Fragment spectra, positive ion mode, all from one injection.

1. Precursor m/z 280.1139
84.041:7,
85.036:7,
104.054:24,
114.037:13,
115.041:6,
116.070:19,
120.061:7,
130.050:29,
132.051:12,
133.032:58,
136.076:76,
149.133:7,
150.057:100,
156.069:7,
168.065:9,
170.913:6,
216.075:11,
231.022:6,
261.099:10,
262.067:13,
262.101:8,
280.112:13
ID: Fragments with one fitting formula: 149.133 C11H17+, 130.050 C5H8NO3+, 116.070 C5H10NO2+. Elutes at 0.6 min.

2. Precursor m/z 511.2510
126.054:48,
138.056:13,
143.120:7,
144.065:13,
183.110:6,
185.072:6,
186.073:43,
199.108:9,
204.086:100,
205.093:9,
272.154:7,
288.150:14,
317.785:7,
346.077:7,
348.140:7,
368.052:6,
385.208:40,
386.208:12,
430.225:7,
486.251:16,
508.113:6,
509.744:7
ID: Fragments with one fitting formula: 144.065 C6H10NO3+, 138.056 C7H8NO2+. Elutes at 2.2 min.

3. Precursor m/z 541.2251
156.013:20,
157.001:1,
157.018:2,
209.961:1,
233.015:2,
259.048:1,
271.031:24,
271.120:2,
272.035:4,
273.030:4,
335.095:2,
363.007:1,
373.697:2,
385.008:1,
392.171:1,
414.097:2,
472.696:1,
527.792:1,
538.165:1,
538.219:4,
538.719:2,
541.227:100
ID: Tentative composition C24H38NaO12+. Another ion of the same compound would help confirm this. Elutes at 2.2 min.

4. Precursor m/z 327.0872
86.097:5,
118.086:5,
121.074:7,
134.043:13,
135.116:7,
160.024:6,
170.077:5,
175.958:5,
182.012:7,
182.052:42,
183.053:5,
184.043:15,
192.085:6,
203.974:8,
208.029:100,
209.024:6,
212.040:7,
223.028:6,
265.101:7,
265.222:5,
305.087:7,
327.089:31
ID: Ion C11H15N6O4S+, likely [M+H]+ of C11H14N6O4S; structure open. (p = 0.75). Elutes at 2.3 min.
Structure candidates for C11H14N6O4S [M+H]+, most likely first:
- CSc1nc(NC(=O)NC(C(=O)O)C(C)O)c2[nH]cnc2n1 43%
- not listed 57%

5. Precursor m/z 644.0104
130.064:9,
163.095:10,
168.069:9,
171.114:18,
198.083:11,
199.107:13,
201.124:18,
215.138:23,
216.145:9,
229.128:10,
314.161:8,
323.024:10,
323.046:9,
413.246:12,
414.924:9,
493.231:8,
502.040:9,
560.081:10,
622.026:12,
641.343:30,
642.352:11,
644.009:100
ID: Not annotated. Elutes at 2.4 min.

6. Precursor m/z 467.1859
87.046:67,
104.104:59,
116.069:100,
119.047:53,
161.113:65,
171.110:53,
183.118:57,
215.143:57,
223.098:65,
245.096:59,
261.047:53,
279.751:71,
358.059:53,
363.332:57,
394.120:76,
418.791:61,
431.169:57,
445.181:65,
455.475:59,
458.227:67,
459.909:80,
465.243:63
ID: The ion is C21H32NaO10+. Another ion of the same compound would help confirm this. Elutes at 2.4 min.

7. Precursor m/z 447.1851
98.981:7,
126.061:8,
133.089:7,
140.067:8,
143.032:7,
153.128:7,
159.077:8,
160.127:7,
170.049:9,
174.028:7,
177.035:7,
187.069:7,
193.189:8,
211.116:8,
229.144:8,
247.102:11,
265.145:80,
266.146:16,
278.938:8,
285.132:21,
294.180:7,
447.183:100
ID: Mass differences fit C6H10O5 to 285.132. Elutes at 2.4 min.

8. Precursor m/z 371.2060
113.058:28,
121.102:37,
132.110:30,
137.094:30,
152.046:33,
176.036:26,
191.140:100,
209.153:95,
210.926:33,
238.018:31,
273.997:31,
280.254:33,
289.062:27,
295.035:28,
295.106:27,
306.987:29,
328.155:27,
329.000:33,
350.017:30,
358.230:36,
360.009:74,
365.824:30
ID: Tentative composition C19H31O7+. Some main peaks are unassigned, so the spectrum may be mixed. Elutes at 2.8 min.

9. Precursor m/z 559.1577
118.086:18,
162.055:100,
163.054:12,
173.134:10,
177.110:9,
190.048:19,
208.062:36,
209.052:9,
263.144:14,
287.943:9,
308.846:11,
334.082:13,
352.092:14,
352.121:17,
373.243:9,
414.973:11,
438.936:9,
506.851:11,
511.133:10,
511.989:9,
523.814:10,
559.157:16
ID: Candidate ion formulas, none certain: C18H33N4O12P2+ (75% of fragment height). Fragments with one fitting formula: 173.134 C13H17+, 118.086 C5H12NO2+. Elutes at 2.8 min.

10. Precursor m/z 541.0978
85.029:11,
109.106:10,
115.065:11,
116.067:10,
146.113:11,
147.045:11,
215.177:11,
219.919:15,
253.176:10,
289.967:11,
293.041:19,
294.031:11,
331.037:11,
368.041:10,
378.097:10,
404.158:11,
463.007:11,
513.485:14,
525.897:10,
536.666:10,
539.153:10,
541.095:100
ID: Tentative composition C24H22NaO13+. Another ion of the same compound would help confirm this. Elutes at 3.2 min.

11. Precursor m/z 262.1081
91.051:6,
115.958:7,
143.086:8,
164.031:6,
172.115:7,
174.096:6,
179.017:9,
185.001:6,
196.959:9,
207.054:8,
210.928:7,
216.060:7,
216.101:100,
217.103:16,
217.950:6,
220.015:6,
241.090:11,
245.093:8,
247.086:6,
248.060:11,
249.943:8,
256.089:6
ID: Main product ions: 216.101 C13H14NO2+, 143.086 C11H11+. Ion C14H16NO4+, likely [M+H]+ of C14H15NO4; structure open. (p = 0.80). Elutes at 3.2 min.

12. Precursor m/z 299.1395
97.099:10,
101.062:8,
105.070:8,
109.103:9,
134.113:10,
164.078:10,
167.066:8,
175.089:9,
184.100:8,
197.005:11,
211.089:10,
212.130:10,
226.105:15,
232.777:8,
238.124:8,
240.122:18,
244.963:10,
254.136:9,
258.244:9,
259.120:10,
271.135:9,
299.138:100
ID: Tentative composition C17H19N2O3+. This scan alone may not settle the call. Elutes at 4.0 min.

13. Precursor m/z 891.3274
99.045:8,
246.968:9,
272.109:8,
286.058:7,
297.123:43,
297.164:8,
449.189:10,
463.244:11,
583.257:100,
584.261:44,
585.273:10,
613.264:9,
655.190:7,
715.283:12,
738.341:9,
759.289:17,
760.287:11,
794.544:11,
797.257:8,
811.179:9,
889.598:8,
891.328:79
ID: Mass differences fit C5H8O4 to 759.289. Fragments with one fitting formula: 99.045 C5H7O2+. Elutes at 4.0 min.

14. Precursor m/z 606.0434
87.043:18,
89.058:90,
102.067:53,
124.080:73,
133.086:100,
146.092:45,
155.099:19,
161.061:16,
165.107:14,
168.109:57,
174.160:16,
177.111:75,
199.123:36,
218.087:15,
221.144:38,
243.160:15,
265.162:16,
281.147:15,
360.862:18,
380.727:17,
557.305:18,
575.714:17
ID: Fragments with one fitting formula: 174.160 C8H20N3O+, 87.043 C4H7O2+. Elutes at 4.3 min.

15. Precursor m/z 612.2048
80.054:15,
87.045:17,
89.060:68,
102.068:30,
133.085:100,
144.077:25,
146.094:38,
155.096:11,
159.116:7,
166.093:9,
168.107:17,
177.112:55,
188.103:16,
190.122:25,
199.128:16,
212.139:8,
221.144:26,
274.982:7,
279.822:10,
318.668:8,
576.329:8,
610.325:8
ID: Fragments with one fitting formula: 89.060 C4H9O2+, 87.045 C4H7O2+. Possible markers: 89.060 (polyethylene glycol unit). Elutes at 4.3 min.

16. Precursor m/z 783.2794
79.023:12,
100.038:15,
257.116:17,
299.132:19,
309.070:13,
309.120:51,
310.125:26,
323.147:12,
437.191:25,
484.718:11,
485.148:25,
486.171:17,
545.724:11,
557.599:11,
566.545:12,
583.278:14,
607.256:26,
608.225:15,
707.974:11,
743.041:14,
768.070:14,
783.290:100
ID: Tentative composition C39H44N4NaO12+. This scan alone may not settle the call. (p = 0.58). Elutes at 5.1 min.
Structure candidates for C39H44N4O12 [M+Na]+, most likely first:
- Bilirubin glucuronide, C=CC1=C(C)C(=Cc2[nH]c(Cc3[nH]c(C=C4NC(=O)C(C)=C4C=C)c(C)c3CCC(=O)O)c(CCC(=O)OC3OC(C(=O)O)C(O)C(O)C3O)c2C)NC1=O 8%
- mono(glucosyluronic acid)bilirubin, C=CC1=C(C)C(=Cc2[nH]c(Cc3[nH]c(C=C4NC(=O)C(C)=C4C=C)c(C)c3CCC(=O)OC3OC(C(=O)O)C(O)C(O)C3O)c(CCC(=O)O)c2C)NC1=O 8%
- C=CC1=C(C)C(=Cc2[nH]c(Cc3[nH]c(C=C4NC(=O)C(C)=C4C=C)c(C)c3CCC(=O)O)c(CCC(=O)OC3C(O)OC(C(=O)O)C(O)C3O)c2C)NC1=O 4%
- not listed 80%

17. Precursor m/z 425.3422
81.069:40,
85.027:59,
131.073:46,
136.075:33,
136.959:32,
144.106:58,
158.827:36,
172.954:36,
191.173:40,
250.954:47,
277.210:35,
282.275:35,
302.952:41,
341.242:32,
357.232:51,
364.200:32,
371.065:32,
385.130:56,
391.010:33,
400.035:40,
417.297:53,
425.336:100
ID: Tentative composition C29H45O2+. This spectrum alone may not be enough to confirm it. Elutes at 6.1 min.

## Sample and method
Organism: Homo sapiens
Instrument: impact
Material: feces
Method: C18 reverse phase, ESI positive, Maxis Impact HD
Clinical group: healthy
Extract: ethanol-water (9:1)
Time: day 0
Study: Malawi Legume Study
